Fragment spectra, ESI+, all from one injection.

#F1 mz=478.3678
478.3678:100 C32H48NO2+ precursor; 133.1011:37; 177.1508:32 C12H19N+•; 74.0970:30 C4H12N+; 419.3306:29 C30H43O+; 135.1168:28; 109.1014:22 C8H13+; 107.0858:20 C8H11+; 121.1014:13; 95.0859:13 C7H11+; 159.1166:13; 147.1167:12; 161.1325:12; 119.0856:12 C9H11+; 420.3344:12; 145.1011:11; 173.1325:10; 162.1269:10
ID: Ion formula probably C32H48NO2+. This ion alone may not settle the call. It comes off at 485 s.

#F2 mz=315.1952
257.2259:100; 269.1895:89 C19H25O+; 149.0960:80 C10H13O+; 149.1323:54; 227.1427:47 C16H19O+; 133.1011:43; 60.0450:40; 315.1949:37 C20H27O3+ precursor; 171.0803:36 C12H11O+; 147.1166:24; 95.0859:24 C7H11+; 258.2293:21; 187.1117:21 C13H15O+; 270.1929:20; 213.1272:19 C15H17O+; 109.1014:19 C8H13+; 175.1116:19 C12H15O+; 111.1170:19 C8H15+
ID: Composition C20H27O3+; not identified further. It comes off at 486 s.

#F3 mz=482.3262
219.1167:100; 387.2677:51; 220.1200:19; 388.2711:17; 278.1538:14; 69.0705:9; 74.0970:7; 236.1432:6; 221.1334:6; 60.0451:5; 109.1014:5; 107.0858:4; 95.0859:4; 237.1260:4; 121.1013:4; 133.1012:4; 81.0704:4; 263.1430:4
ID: Formula candidates: C30H44NO4+, score 0.68. Top candidate: [M+H]+ of C30H43NO4. If C30H44NO4+: peaks explained: 387.2677 C28H35O+, 278.1538 C19H20NO+, 236.1432 C17H18N+, 221.1334 C17H17+, 219.1167 C17H15+, 109.1014 C8H13+, 107.0858 C8H11+, 95.0859 C7H11+, 74.0970 C4H12N+, 69.0705 C5H9+, 60.0451 C2H6NO+. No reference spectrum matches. It comes off at 487 s.

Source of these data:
Source given for the study: environmental samples
Instrument: Q Exactive HF
Preparation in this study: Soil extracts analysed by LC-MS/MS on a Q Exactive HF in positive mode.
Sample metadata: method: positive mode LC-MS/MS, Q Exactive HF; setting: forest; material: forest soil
Project: Tuebingen Forest Soil Meta-Metabolome
Keywords: Soil, Meta-Metabolome
